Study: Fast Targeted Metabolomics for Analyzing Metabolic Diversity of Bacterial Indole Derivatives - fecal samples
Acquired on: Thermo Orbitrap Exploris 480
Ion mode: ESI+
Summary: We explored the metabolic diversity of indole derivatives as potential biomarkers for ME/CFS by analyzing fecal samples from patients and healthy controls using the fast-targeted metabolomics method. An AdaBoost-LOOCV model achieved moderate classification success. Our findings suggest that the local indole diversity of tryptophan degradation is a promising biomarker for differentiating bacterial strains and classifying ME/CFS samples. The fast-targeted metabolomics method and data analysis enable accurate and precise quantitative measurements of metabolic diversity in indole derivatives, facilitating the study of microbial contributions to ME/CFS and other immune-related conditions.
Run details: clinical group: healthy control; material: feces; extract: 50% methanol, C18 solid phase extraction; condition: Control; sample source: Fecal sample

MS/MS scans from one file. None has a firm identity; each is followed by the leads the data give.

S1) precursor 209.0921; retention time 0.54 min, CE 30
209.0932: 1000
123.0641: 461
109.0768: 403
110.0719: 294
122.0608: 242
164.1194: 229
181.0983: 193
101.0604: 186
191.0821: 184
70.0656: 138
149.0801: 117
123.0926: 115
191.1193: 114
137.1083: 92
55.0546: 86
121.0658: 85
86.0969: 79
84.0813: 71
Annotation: Ion C10H13N2O3+, likely [M+H]+ of C10H12N2O3; structure open. Confidence 0.87.
Annotated peaks: 55.0546 C4H7+; 70.0656 C4H8N+; 84.0813 C5H10N+; 101.0604 C5H9O2+; 109.0768 C6H9N2+; 121.0658 C8H9O+; 122.0608 C7H8NO+; 123.0926 C7H11N2+; 137.1083 C8H13N2+; 181.0983 C9H13N2O2+; 191.0821 C10H11N2O2+; 209.0932 precursor

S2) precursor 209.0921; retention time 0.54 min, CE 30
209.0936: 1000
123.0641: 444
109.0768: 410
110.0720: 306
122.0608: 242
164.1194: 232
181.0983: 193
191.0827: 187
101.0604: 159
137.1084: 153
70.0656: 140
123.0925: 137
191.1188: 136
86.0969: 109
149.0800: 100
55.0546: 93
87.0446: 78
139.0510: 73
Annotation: Ion C10H13N2O3+, likely [M+H]+ of C10H12N2O3; structure open. Confidence 0.86.
Annotated peaks: 55.0546 C4H7+; 70.0656 C4H8N+; 87.0446 C4H7O2+; 101.0604 C5H9O2+; 109.0768 C6H9N2+; 122.0608 C7H8NO+; 123.0925 C7H11N2+; 137.1084 C8H13N2+; 139.0510 C6H7N2O2+; 181.0983 C9H13N2O2+; 191.0827 C10H11N2O2+; 209.0936 precursor

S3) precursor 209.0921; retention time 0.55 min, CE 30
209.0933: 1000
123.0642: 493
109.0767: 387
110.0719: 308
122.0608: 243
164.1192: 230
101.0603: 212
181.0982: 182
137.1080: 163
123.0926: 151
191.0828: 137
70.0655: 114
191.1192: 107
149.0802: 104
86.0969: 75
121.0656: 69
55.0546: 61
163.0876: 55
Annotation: Ion C10H13N2O3+, likely [M+H]+ of C10H12N2O3; structure open. Confidence 0.86.
Annotated peaks: 55.0546 C4H7+; 70.0655 C4H8N+; 101.0603 C5H9O2+; 109.0767 C6H9N2+; 121.0656 C8H9O+; 122.0608 C7H8NO+; 123.0926 C7H11N2+; 137.1080 C8H13N2+; 163.0876 C9H11N2O+; 181.0982 C9H13N2O2+; 191.0828 C10H11N2O2+; 209.0933 precursor

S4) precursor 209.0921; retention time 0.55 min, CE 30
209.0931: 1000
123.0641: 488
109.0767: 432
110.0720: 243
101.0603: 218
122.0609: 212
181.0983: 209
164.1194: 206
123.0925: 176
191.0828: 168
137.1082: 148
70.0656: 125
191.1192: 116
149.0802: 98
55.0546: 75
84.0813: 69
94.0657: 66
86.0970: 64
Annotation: Ion C10H13N2O3+, likely [M+H]+ of C10H12N2O3; structure open. Confidence 0.76.
Annotated peaks: 55.0546 C4H7+; 70.0656 C4H8N+; 84.0813 C5H10N+; 94.0657 C6H8N+; 101.0603 C5H9O2+; 109.0767 C6H9N2+; 122.0609 C7H8NO+; 123.0925 C7H11N2+; 137.1082 C8H13N2+; 181.0983 C9H13N2O2+; 191.0828 C10H11N2O2+; 209.0931 precursor

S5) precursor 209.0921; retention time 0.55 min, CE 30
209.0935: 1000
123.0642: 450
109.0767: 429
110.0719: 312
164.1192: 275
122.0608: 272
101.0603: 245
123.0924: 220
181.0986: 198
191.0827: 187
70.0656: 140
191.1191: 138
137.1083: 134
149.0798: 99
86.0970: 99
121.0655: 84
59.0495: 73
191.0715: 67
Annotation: Ion C10H13N2O3+, likely [M+H]+ of C10H12N2O3; structure open. Confidence 0.75.
Annotated peaks: 59.0495 C3H7O+; 70.0656 C4H8N+; 101.0603 C5H9O2+; 109.0767 C6H9N2+; 121.0655 C8H9O+; 122.0608 C7H8NO+; 123.0924 C7H11N2+; 137.1083 C8H13N2+; 181.0986 C9H13N2O2+; 191.0827 C10H11N2O2+; 209.0935 precursor

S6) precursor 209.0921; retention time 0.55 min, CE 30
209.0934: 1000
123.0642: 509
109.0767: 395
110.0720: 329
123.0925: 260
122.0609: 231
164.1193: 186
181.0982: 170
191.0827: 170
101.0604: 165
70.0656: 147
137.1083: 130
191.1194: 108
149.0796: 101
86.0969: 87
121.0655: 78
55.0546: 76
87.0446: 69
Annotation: Ion C10H13N2O3+, likely [M+H]+ of C10H12N2O3; structure open. Confidence 0.87.
Annotated peaks: 55.0546 C4H7+; 70.0656 C4H8N+; 87.0446 C4H7O2+; 101.0604 C5H9O2+; 109.0767 C6H9N2+; 121.0655 C8H9O+; 122.0609 C7H8NO+; 123.0925 C7H11N2+; 137.1083 C8H13N2+; 181.0982 C9H13N2O2+; 191.0827 C10H11N2O2+; 209.0934 precursor

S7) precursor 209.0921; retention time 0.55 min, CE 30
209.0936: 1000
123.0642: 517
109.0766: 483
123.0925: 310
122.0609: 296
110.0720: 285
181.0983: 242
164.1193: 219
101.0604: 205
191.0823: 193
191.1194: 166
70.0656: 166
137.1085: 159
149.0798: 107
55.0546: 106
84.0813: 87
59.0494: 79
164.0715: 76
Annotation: Ion C10H13N2O3+, likely [M+H]+ of C10H12N2O3; structure open. Confidence 0.88.
Annotated peaks: 55.0546 C4H7+; 59.0494 C3H7O+; 70.0656 C4H8N+; 84.0813 C5H10N+; 101.0604 C5H9O2+; 109.0766 C6H9N2+; 122.0609 C7H8NO+; 123.0925 C7H11N2+; 137.1085 C8H13N2+; 164.0715 C9H10NO2+; 181.0983 C9H13N2O2+; 191.0823 C10H11N2O2+; 209.0936 precursor

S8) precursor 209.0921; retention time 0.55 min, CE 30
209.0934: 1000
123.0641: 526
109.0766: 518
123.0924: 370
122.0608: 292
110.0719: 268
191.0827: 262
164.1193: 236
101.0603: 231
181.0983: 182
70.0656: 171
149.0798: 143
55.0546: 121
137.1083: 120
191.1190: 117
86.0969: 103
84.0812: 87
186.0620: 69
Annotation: Ion C10H13N2O3+, likely [M+H]+ of C10H12N2O3; structure open. Confidence 0.88.
Annotated peaks: 55.0546 C4H7+; 70.0656 C4H8N+; 84.0812 C5H10N+; 101.0603 C5H9O2+; 109.0766 C6H9N2+; 122.0608 C7H8NO+; 123.0924 C7H11N2+; 137.1083 C8H13N2+; 181.0983 C9H13N2O2+; 191.0827 C10H11N2O2+; 209.0934 precursor

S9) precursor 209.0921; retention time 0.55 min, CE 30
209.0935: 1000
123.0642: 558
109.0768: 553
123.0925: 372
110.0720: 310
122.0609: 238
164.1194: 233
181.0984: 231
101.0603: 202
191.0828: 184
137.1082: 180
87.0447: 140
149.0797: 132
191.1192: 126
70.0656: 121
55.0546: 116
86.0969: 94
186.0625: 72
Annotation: Ion C10H13N2O3+, likely [M+H]+ of C10H12N2O3; structure open. Confidence 0.88.
Annotated peaks: 55.0546 C4H7+; 70.0656 C4H8N+; 87.0447 C4H7O2+; 101.0603 C5H9O2+; 109.0768 C6H9N2+; 122.0609 C7H8NO+; 123.0925 C7H11N2+; 137.1082 C8H13N2+; 181.0984 C9H13N2O2+; 191.0828 C10H11N2O2+; 209.0935 precursor

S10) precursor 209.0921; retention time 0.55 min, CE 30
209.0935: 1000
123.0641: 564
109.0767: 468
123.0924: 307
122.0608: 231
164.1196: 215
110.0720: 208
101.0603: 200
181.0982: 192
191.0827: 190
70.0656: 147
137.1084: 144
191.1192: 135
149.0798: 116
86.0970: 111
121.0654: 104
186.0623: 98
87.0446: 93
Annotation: Ion C10H13N2O3+, likely [M+H]+ of C10H12N2O3; structure open. Confidence 0.88.
Annotated peaks: 70.0656 C4H8N+; 87.0446 C4H7O2+; 101.0603 C5H9O2+; 109.0767 C6H9N2+; 121.0654 C8H9O+; 122.0608 C7H8NO+; 123.0924 C7H11N2+; 137.1084 C8H13N2+; 181.0982 C9H13N2O2+; 191.0827 C10H11N2O2+; 209.0935 precursor

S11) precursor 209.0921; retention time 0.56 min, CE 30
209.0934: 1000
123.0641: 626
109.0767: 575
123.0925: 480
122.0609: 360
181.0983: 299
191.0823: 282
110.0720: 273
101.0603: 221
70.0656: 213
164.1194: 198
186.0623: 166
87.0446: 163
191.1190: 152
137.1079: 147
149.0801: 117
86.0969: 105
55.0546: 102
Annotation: Ion C10H13N2O3+, likely [M+H]+ of C10H12N2O3; structure open. Confidence 0.88.
Annotated peaks: 55.0546 C4H7+; 70.0656 C4H8N+; 87.0446 C4H7O2+; 101.0603 C5H9O2+; 109.0767 C6H9N2+; 122.0609 C7H8NO+; 123.0925 C7H11N2+; 137.1079 C8H13N2+; 181.0983 C9H13N2O2+; 191.0823 C10H11N2O2+; 209.0934 precursor

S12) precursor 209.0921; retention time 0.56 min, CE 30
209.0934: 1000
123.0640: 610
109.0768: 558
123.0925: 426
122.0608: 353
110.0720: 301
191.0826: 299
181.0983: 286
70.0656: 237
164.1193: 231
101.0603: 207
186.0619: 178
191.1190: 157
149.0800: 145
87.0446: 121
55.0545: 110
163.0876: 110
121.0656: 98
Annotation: Ion C10H13N2O3+, likely [M+H]+ of C10H12N2O3; structure open. Confidence 0.88.
Annotated peaks: 55.0545 C4H7+; 70.0656 C4H8N+; 87.0446 C4H7O2+; 101.0603 C5H9O2+; 109.0768 C6H9N2+; 121.0656 C8H9O+; 122.0608 C7H8NO+; 123.0925 C7H11N2+; 163.0876 C9H11N2O+; 181.0983 C9H13N2O2+; 191.0826 C10H11N2O2+; 209.0934 precursor

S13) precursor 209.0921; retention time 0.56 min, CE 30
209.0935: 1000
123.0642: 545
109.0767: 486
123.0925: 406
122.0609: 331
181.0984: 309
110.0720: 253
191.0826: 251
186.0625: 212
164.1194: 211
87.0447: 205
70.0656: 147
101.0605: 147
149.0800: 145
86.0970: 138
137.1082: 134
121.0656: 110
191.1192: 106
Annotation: Ion C10H13N2O3+, likely [M+H]+ of C10H12N2O3; structure open. Confidence 0.87.
Annotated peaks: 70.0656 C4H8N+; 87.0447 C4H7O2+; 101.0605 C5H9O2+; 109.0767 C6H9N2+; 121.0656 C8H9O+; 122.0609 C7H8NO+; 123.0925 C7H11N2+; 137.1082 C8H13N2+; 181.0984 C9H13N2O2+; 191.0826 C10H11N2O2+; 209.0935 precursor

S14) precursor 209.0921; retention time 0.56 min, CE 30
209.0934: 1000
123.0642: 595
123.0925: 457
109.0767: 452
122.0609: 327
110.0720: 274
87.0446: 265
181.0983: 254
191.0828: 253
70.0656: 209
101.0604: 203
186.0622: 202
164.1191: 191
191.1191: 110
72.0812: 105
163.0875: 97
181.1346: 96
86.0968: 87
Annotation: Ion C10H13N2O3+, likely [M+H]+ of C10H12N2O3; structure open. Confidence 0.88.
Annotated peaks: 70.0656 C4H8N+; 72.0812 C4H10N+; 87.0446 C4H7O2+; 101.0604 C5H9O2+; 109.0767 C6H9N2+; 122.0609 C7H8NO+; 123.0925 C7H11N2+; 163.0875 C9H11N2O+; 181.0983 C9H13N2O2+; 191.0828 C10H11N2O2+; 209.0934 precursor

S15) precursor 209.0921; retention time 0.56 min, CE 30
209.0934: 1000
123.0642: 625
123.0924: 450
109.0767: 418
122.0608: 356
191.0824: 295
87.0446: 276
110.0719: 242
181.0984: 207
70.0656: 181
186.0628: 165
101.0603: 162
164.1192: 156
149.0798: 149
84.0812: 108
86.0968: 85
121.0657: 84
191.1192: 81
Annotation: Ion C10H13N2O3+, likely [M+H]+ of C10H12N2O3; structure open. Confidence 0.88.
Annotated peaks: 70.0656 C4H8N+; 84.0812 C5H10N+; 87.0446 C4H7O2+; 101.0603 C5H9O2+; 109.0767 C6H9N2+; 121.0657 C8H9O+; 122.0608 C7H8NO+; 123.0924 C7H11N2+; 181.0984 C9H13N2O2+; 191.0824 C10H11N2O2+; 209.0934 precursor

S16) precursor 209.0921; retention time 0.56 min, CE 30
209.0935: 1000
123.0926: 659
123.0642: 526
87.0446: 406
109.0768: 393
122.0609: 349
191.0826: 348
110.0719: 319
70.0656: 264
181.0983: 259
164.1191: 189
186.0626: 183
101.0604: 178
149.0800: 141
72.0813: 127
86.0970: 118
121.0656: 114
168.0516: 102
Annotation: Ion C10H13N2O3+, likely [M+H]+ of C10H12N2O3; structure open. Confidence 0.88.
Annotated peaks: 70.0656 C4H8N+; 72.0813 C4H10N+; 87.0446 C4H7O2+; 101.0604 C5H9O2+; 109.0768 C6H9N2+; 121.0656 C8H9O+; 122.0609 C7H8NO+; 123.0926 C7H11N2+; 181.0983 C9H13N2O2+; 191.0826 C10H11N2O2+; 209.0935 precursor

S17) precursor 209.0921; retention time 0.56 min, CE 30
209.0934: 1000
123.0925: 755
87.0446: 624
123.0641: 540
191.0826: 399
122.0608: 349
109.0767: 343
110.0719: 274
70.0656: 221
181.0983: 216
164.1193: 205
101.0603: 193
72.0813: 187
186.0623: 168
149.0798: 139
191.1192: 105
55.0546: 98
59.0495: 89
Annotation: Ion C10H13N2O3+, likely [M+H]+ of C10H12N2O3; structure open. Confidence 0.88.
Annotated peaks: 55.0546 C4H7+; 59.0495 C3H7O+; 70.0656 C4H8N+; 72.0813 C4H10N+; 87.0446 C4H7O2+; 101.0603 C5H9O2+; 109.0767 C6H9N2+; 122.0608 C7H8NO+; 123.0925 C7H11N2+; 181.0983 C9H13N2O2+; 191.0826 C10H11N2O2+; 209.0934 precursor

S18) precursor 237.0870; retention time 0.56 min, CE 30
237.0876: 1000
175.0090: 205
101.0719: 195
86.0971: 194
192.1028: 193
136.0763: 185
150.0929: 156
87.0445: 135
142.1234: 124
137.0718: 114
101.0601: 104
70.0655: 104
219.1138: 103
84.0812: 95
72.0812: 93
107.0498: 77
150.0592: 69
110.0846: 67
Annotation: Small ions: 137.0718 C7H9N2O+, 136.0763 C8H10NO+, 107.0498 C7H7O+, 101.0719 C4H9N2O+, 101.0601 C5H9O2+, 87.0445 C4H7O2+, 86.0971 C5H12N+, 84.0812 C5H10N+, 72.0812 C4H10N+, 70.0655 C4H8N+. Possible markers: 136.0763 (tyrosine immonium), 86.0971 (leucine or isoleucine immonium), 84.0812 (lysine or pipecolate immonium).

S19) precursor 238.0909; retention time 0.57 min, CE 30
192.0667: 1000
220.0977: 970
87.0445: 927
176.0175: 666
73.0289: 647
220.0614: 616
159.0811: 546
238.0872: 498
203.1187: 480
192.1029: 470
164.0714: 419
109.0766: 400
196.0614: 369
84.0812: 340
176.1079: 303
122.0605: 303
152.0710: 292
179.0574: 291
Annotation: Small ions: 159.0811 C11H11O+, 122.0605 C7H8NO+, 87.0445 C4H7O2+, 84.0812 C5H10N+, 73.0289 C3H5O2+. Possible markers: 84.0812 (lysine or pipecolate immonium).

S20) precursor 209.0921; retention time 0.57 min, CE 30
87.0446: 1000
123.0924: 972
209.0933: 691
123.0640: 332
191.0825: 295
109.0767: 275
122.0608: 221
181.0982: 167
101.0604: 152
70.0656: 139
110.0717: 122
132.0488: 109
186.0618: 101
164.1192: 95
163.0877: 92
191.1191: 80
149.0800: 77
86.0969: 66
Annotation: Ion C10H13N2O3+, likely [M+H]+ of C10H12N2O3; structure open. Confidence 0.88.
Annotated peaks: 70.0656 C4H8N+; 87.0446 C4H7O2+; 101.0604 C5H9O2+; 109.0767 C6H9N2+; 122.0608 C7H8NO+; 123.0924 C7H11N2+; 163.0877 C9H11N2O+; 181.0982 C9H13N2O2+; 191.0825 C10H11N2O2+; 209.0933 precursor

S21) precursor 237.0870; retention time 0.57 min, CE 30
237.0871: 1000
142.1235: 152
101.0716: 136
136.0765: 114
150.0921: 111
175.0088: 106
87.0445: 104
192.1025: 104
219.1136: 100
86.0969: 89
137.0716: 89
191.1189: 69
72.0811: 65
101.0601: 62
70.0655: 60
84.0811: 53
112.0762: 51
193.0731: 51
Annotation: Small ions: 150.0921 C9H12NO+, 137.0716 C7H9N2O+, 136.0765 C8H10NO+, 112.0762 C6H10NO+, 101.0716 C4H9N2O+, 101.0601 C5H9O2+, 87.0445 C4H7O2+, 86.0969 C5H12N+, 84.0811 C5H10N+, 72.0811 C4H10N+, 70.0655 C4H8N+. Possible markers: 136.0765 (tyrosine immonium), 86.0969 (leucine or isoleucine immonium), 84.0811 (lysine or pipecolate immonium).

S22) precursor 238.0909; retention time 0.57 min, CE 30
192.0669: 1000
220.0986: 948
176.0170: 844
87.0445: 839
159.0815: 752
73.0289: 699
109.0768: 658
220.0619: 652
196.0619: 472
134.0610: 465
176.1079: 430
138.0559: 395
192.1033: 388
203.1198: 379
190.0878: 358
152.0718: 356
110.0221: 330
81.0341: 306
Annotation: Losses from the precursor: CH4S to 190.0878. Small ions: 152.0718 C8H10NO2+, 138.0559 C7H8NO2+, 87.0445 C4H7O2+, 81.0341 C5H5O+, 73.0289 C3H5O2+.

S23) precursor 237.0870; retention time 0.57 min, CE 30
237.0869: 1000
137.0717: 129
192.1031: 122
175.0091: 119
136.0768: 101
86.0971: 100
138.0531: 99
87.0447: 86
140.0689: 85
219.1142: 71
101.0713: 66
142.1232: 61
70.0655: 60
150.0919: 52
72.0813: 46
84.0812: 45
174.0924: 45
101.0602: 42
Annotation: Small ions: 150.0919 C9H12NO+, 137.0717 C7H9N2O+, 136.0768 C8H10NO+, 101.0713 C4H9N2O+, 101.0602 C5H9O2+, 87.0447 C4H7O2+, 86.0971 C5H12N+, 84.0812 C5H10N+, 72.0813 C4H10N+, 70.0655 C4H8N+. Possible markers: 136.0768 (tyrosine immonium), 86.0971 (leucine or isoleucine immonium), 84.0812 (lysine or pipecolate immonium).

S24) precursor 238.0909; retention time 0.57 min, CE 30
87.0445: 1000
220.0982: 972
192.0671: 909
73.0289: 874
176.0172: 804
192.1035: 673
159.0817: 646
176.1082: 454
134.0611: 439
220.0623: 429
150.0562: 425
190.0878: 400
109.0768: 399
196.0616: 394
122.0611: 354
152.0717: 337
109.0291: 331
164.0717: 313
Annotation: Losses from the precursor: CH4S to 190.0878. Small ions: 152.0717 C8H10NO2+, 122.0611 C7H8NO+, 109.0291 C6H5O2+, 87.0445 C4H7O2+, 73.0289 C3H5O2+.

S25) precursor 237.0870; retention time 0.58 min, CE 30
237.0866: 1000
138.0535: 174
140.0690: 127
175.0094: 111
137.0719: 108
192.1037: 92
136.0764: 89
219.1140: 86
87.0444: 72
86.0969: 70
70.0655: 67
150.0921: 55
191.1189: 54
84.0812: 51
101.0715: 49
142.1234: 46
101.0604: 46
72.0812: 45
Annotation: Ion C9H14N2NaO4+, likely [M+Na]+ of C9H14N2O4; structure open. Confidence 0.71.
Annotated peaks: 70.0655 C4H8N+; 72.0812 C4H10N+; 84.0812 C5H10N+; 86.0969 C5H12N+; 87.0444 C4H7O2+; 101.0604 C5H9O2+; 101.0715 C4H9N2O+; 136.0764 C8H10NO+; 137.0719 C7H9N2O+; 138.0535 C5H9NNaO2+; 140.0690 C5H11NNaO2+; 150.0921 C9H12NO+; 237.0866 precursor
